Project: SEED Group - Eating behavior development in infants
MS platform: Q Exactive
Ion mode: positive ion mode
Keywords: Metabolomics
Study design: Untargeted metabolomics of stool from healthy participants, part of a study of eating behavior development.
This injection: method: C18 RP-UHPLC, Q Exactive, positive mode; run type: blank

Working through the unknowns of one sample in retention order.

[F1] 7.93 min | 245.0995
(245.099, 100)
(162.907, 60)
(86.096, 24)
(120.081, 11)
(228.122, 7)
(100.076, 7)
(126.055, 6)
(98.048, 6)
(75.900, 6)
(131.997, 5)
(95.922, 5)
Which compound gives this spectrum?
By mass alone: 126.055 C6H8NO2+, 120.081 C8H10N+, 86.096 C5H12N+.

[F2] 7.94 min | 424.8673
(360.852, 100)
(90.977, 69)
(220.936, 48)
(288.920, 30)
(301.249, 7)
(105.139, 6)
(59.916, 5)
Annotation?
Likely inorganic or metal-containing ion.

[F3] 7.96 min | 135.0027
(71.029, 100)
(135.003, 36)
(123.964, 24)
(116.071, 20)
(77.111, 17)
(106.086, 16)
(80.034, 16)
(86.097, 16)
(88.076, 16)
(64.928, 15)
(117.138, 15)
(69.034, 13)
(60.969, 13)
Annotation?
Likely inorganic or metal-containing ion. A better scan would help confirm this.
